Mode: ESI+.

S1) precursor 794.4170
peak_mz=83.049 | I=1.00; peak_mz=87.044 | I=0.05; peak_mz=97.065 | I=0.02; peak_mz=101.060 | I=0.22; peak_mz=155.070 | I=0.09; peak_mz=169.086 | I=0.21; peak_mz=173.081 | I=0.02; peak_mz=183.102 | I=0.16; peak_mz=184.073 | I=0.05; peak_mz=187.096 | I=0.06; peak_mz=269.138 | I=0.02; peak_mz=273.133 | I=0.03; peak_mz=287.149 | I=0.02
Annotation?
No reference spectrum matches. Formula: undetermined. Small ions: 169.086 C9H13O3+, 155.070 C8H11O3+, 101.060 C5H9O2+, 83.049 C5H7O+. tR 10.3 min.

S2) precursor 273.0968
peak_mz=81.070 | I=0.19 | ion=C6H9+; peak_mz=83.086 | I=0.21 | ion=C6H11+; peak_mz=95.086 | I=0.19 | ion=C7H11+; peak_mz=97.101 | I=0.13 | ion=C7H13+; peak_mz=109.101 | I=0.12 | ion=C8H13+; peak_mz=111.008 | I=0.14 | ion=C5H3O3+; peak_mz=129.018 | I=1.00 | ion=C5H5O4+; peak_mz=133.101 | I=0.17 | ion=C10H13+; peak_mz=139.003 | I=0.29; peak_mz=149.096 | I=0.13 | ion=C10H13O+; peak_mz=157.013 | I=0.17 | ion=C6H5O5+; peak_mz=159.116 | I=0.16; peak_mz=171.116 | I=0.17; peak_mz=185.133 | I=0.15; peak_mz=227.180 | I=0.13; peak_mz=241.158 | I=0.13; peak_mz=245.132 | I=0.25; peak_mz=255.174 | I=0.24
Identity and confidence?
Best ion formula, uncertain: C12H17O7+. Confidence 0.84. tR 10.9 min.

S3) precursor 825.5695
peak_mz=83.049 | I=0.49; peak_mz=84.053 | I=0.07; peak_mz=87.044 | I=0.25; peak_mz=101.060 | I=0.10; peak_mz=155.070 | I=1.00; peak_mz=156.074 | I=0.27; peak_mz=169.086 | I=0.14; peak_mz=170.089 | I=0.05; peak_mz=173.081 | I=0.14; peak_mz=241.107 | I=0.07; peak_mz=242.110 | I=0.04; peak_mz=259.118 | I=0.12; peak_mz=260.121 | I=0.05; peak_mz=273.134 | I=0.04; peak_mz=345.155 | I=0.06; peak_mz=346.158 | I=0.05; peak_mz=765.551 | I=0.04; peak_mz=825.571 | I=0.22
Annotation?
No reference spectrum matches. Formula: undetermined. Small ions: 173.081 C8H13O4+, 169.086 C9H13O3+, 155.070 C8H11O3+, 101.060 C5H9O2+, 87.044 C4H7O2+, 83.049 C5H7O+. tR 9.8 min.

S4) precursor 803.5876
peak_mz=79.054 | I=0.41 | ion=C6H7+; peak_mz=81.070 | I=0.89 | ion=C6H9+; peak_mz=91.054 | I=0.39 | ion=C7H7+; peak_mz=93.070 | I=0.73 | ion=C7H9+; peak_mz=95.086 | I=1.00 | ion=C7H11+; peak_mz=105.070 | I=0.47 | ion=C8H9+; peak_mz=107.086 | I=0.64 | ion=C8H11+; peak_mz=109.101 | I=0.50 | ion=C8H13+; peak_mz=119.086 | I=0.52 | ion=C9H11+; peak_mz=121.101 | I=0.77 | ion=C9H13+; peak_mz=131.086 | I=0.50 | ion=C10H11+; peak_mz=133.101 | I=0.72 | ion=C10H13+; peak_mz=135.117 | I=0.78 | ion=C10H15+; peak_mz=145.101 | I=0.66 | ion=C11H13+; peak_mz=147.117 | I=0.58 | ion=C11H15+; peak_mz=159.117 | I=0.47 | ion=C12H15+; peak_mz=161.133 | I=0.39 | ion=C12H17+; peak_mz=173.133 | I=0.46 | ion=C13H17+
Identity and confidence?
Best ion formula, uncertain: C44H83O12+. Confidence 0.50. tR 9.8 min.

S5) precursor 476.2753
peak_mz=81.070 | I=0.14 | ion=C6H9+; peak_mz=83.049 | I=0.12 | ion=C5H7O+; peak_mz=93.070 | I=0.08 | ion=C7H9+; peak_mz=95.049 | I=0.06 | ion=C6H7O+; peak_mz=95.086 | I=0.12 | ion=C7H11+; peak_mz=97.065 | I=0.06 | ion=C6H9O+; peak_mz=107.086 | I=0.09 | ion=C8H11+; peak_mz=109.101 | I=0.13 | ion=C8H13+; peak_mz=119.086 | I=0.07 | ion=C9H11+; peak_mz=120.966 | I=0.10; peak_mz=121.101 | I=0.10 | ion=C9H13+; peak_mz=133.101 | I=0.07 | ion=C10H13+; peak_mz=135.117 | I=0.07 | ion=C10H15+; peak_mz=195.003 | I=0.15 | ion=C3H9NaO6P+; peak_mz=313.274 | I=0.29 | ion=C19H37O3+; peak_mz=415.222 | I=0.29 | ion=C19H37NaO6P+ loss of C2H7NO; peak_mz=433.233 | I=1.00 | ion=C19H39NaO7P+ loss of C2H5N; peak_mz=476.275 | I=0.21 | ion=precursor
Annotation?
Likely the lipid LPE 16:0 (C21H44NO7P, [M+Na]+). Confidence 0.79. tR 10.3 min.

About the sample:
Source given for the study: environmental samples
Instrument: Q Exactive
Study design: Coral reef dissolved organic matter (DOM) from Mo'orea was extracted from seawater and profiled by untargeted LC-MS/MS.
Material: seawater DOM (PPL extract)
Method: Q Exactive LC-MS/MS, PPL extract
Setting: coral reef, Mo'orea
Dataset: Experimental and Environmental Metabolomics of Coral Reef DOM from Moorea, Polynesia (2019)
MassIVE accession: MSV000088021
